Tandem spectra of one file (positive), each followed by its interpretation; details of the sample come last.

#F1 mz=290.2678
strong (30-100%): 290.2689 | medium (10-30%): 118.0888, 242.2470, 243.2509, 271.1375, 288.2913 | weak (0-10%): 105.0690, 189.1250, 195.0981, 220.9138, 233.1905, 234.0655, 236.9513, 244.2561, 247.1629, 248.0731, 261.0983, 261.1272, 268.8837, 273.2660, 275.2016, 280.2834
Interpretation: Tentative composition C16H36NO3+. A better scan would help confirm this. It comes off at 7.3 min.

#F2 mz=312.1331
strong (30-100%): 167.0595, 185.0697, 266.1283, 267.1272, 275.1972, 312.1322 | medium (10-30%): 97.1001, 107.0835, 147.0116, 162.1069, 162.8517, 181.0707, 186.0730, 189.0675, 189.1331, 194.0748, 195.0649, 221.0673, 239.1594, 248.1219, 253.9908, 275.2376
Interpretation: Likely formula C17H17N3O3 ([M+H]+, ion C17H18N3O3+). A better scan would help confirm this. Estimated probability 0.74. It comes off at 7.6 min.
Candidates for C17H17N3O3 [M+H]+, with the chance of each: 0.13 CC(C)C(NC(=O)c1cc2c(cn1)[nH]c1ccccc12)C(=O)O; 0.87 not listed
Peaks: m/z 312.1322 precursor; m/z 266.1283 C16H16N3O+; m/z 185.0697 C11H9N2O+; m/z 167.0595 C11H7N2+; m/z 107.0835 C8H11+; m/z 97.1001 C7H13+

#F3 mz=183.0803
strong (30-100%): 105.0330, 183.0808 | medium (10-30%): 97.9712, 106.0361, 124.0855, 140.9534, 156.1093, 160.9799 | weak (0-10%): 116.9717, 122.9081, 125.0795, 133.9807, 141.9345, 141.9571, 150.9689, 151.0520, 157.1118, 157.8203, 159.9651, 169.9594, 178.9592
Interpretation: Tentatively Benzophenone, O=C(c1ccccc1)c1ccccc1 or a related isomer (C13H10O, [M+H]+). Estimated probability 0.63. It comes off at 7.7 min.
Candidates for C13H10O [M+H]+, with the chance of each: 0.43 Benzophenone, O=C(c1ccccc1)c1ccccc1; 0.57 not listed
Peaks: m/z 183.0808 precursor; m/z 151.0520 C12H7+; m/z 105.0330 C7H5O+

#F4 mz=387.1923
strong (30-100%): 175.0148, 331.1298, 387.1958 | medium (10-30%): 99.0866, 129.0703, 155.0580, 155.8487, 181.0314, 193.0239, 275.0653, 313.1174, 330.9626, 331.2013, 332.1286, 349.9825, 361.2769 | weak (0-10%): 147.1177, 176.0151, 215.8757, 294.8546, 299.0576, 325.1086
Interpretation: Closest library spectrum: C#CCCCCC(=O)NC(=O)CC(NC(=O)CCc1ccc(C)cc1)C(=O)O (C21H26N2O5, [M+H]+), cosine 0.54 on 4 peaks; too weak to name it. Formula candidates: C21H27N2O5+ (score 0.22, explains 54%). Mass differences fit C4H8 to 331.1298. It comes off at 7.9 min.

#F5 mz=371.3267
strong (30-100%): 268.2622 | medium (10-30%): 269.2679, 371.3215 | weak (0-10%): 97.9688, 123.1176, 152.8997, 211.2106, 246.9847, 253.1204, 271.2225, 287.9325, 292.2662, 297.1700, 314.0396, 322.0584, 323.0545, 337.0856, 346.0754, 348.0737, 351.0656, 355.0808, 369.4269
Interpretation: Tentative composition C21H43N2O3+. A better scan would help confirm this. Estimated probability 0.86. It comes off at 8.1 min.
Peaks: m/z 292.2662 C19H34NO+; m/z 268.2622 C17H34NO+; m/z 123.1176 C9H15+

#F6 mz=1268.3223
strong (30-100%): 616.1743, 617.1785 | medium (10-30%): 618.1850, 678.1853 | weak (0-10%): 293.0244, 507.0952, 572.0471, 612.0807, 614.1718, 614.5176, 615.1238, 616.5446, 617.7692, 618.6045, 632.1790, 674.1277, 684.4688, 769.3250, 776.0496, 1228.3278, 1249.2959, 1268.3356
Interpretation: Tentative composition C62H56Cl2N9O17+. Much of the strong signal is not assigned to this ion. It comes off at 8.3 min.

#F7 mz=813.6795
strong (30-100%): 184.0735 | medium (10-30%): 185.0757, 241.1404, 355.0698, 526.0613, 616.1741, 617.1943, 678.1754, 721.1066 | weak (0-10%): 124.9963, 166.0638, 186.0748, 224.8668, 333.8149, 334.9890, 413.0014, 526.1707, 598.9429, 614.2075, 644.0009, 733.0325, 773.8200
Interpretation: Tentative composition C47H94N2O6P+. A better scan would help confirm this. It comes off at 9.0 min.

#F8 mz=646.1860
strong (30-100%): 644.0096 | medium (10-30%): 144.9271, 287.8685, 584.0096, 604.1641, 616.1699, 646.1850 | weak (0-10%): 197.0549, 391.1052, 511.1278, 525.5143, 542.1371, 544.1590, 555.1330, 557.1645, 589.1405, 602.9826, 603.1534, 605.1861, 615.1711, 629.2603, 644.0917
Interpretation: Tentative composition C36H33KNO8+. This ion alone may not settle the call. Much of the strong signal is not assigned to this ion. It comes off at 9.0 min.

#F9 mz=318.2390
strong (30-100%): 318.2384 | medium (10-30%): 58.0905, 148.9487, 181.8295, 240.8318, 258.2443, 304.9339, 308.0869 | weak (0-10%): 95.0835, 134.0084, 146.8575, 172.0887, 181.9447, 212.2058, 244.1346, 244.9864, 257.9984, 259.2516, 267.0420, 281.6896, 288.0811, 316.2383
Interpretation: Tentative composition C18H33NNaO2+. This ion alone may not settle the call. It comes off at 9.2 min.

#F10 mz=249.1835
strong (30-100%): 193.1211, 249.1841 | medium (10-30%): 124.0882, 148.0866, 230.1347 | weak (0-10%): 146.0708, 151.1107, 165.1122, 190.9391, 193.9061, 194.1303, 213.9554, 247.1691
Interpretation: Formula candidates: C16H25O2+ (score 0.32, explains 64%). Mass differences fit C4H8 to 193.1211. It comes off at 9.3 min.

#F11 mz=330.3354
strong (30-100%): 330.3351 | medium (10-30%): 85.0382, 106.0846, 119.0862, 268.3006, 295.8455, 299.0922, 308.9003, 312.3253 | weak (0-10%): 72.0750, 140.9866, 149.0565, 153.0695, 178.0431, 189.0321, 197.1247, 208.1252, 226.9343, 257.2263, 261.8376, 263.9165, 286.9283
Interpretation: Tentative composition C20H44NO2+. A better scan would help confirm this. It comes off at 9.5 min.

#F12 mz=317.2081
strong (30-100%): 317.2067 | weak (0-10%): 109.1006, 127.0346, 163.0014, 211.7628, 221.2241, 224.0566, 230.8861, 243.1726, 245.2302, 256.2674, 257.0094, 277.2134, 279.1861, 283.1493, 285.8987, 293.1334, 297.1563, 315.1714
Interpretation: Tentative composition C18H30NaO3+. This ion alone may not settle the call. It comes off at 9.8 min.

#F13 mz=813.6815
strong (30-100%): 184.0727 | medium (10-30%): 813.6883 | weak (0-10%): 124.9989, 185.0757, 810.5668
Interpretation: Likely the lipid SM 42:2;O2 (C47H93N2O6P, [M+H]+). Estimated probability 0.88. It comes off at 10.1 min.
Peaks: m/z 813.6883 precursor; m/z 184.0727 C5H15NO4P+

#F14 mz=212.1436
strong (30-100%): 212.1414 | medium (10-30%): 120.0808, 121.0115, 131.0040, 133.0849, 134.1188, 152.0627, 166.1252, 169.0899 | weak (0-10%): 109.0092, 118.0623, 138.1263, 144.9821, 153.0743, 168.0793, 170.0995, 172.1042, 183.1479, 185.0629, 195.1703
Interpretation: Likely formula C15H17N ([M+H]+, ion C15H18N+). It comes off at 10.2 min.

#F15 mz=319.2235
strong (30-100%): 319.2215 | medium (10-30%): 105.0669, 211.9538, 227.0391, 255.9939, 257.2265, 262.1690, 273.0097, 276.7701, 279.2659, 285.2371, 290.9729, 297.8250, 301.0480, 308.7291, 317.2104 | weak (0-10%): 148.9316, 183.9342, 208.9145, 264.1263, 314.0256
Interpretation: Tentative composition C18H32NaO3+. This ion alone may not settle the call. It comes off at 10.3 min.

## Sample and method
Source given for the study: mixed oral bacterial isolates
Mass spectrometer: maXis
Medium: SHI medium with sucrose
Material: biofilm extract
Dataset: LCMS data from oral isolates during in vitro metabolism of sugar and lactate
